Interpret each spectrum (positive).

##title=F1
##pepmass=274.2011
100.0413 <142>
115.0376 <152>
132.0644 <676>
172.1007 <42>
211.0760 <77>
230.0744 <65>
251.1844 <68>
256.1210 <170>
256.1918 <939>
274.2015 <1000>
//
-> Composition C14H28NO4+; not identified further. A better scan would help confirm this. (p = 0.91). tR 16.1 min.
Annotated peaks: m/z 132.0644 C5H10NO3+; m/z 256.1918 C14H26NO3+ (loss of H2O); m/z 274.2015 C14H28NO4+ precursor

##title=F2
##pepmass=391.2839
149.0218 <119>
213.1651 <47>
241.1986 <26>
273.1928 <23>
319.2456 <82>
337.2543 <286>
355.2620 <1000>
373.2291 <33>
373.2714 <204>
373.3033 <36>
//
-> Composition C24H39O4+; not identified further. Likely class: Steroids and steroid derivatives. (p = 1.00). tR 16.1 min.
Annotated peaks: m/z 213.1651 C16H21+; m/z 319.2456 C24H31+ (loss of H8O4); m/z 337.2543 C24H33O+ (loss of 3 H2O); m/z 355.2620 C24H35O2+ (loss of 2 H2O); m/z 373.2714 C24H37O3+ (loss of H2O)
Candidates, with the chance of each: cholic acid, CC(CCC(=O)O)C1CCC2C3C(O)CC4CC(O)CCC4(C)C3CC(O)C12C as [M+H-H2O]+, p=0.29; 7alpha-hydroxy-3-oxo-5beta-cholan-24-oate, CC(CCC(=O)O)C1CCC2C3C(O)CC4CC(=O)CCC4(C)C3CCC12C as [M+H]+, p=0.05; 3a,7k-chenodeoxy-cholic-acid, CC(CCC(=O)O)C1CCC2C3C(=O)CC4CC(O)CCC4(C)C3CCC12C as [M+H]+, p=0.03; other, p=0.63

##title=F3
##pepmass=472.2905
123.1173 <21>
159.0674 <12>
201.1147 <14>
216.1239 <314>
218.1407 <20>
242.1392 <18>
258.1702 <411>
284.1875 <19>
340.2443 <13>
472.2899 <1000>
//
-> Ranked ion formulas (unconfirmed): C24H42NO8+, score 0.56. Under C24H42NO8+: main product ions: 284.1875 C15H26NO4+, 258.1702 C13H24NO4+, 242.1392 C12H20NO4+, 218.1407 C10H20NO4+, 216.1239 C10H18NO4+, 123.1173 C9H15+. tR 16.2 min.

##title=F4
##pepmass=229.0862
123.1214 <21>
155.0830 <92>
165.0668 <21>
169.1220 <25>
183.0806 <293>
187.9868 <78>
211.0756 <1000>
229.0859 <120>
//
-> Best ion formula, uncertain: C14H13O3+. A better scan would help confirm this. (p = 0.88). tR 16.2 min.
Annotated peaks: m/z 183.0806 C13H11O+ (loss of CH2O2); m/z 211.0756 C14H11O2+ (loss of H2O); m/z 229.0859 C14H13O3+ precursor

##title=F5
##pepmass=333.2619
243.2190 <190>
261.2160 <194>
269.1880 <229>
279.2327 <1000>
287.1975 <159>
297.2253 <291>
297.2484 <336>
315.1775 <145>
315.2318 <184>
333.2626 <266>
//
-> Best ion formula, uncertain: C18H37O5+. A better scan would help confirm this. tR 16.2 min.

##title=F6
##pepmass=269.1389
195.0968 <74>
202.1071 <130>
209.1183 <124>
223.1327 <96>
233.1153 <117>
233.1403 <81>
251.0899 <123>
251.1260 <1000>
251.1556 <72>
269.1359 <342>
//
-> C14H21O5+; most likely C14H20O5 as [M+H]+. No structure assigned. A better scan would help confirm this. (p = 0.75). tR 16.2 min.
Annotated peaks: m/z 209.1183 C12H17O3+ (loss of C2H4O2); m/z 223.1327 C13H19O3+ (loss of CH2O2); m/z 251.1260 C14H19O4+ (loss of H2O); m/z 269.1359 C14H21O5+ precursor

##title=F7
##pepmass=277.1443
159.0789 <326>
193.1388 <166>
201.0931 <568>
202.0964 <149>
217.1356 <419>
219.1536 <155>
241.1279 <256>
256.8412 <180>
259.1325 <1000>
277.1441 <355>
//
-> Best ion formula, uncertain: C16H21O4+. tR 16.2 min.

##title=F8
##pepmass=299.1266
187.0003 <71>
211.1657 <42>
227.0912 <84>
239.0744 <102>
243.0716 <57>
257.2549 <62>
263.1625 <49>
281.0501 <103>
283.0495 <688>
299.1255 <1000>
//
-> Best ion formula, uncertain: C16H20NaO4+. This ion alone may not settle the call. tR 16.2 min.

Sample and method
Acquired on: TripleTOF 5600
Material: culture medium
Method: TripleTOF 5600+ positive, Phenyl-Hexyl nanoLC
Treatment: 5.13 M NaCl
Run type: medium control
Study: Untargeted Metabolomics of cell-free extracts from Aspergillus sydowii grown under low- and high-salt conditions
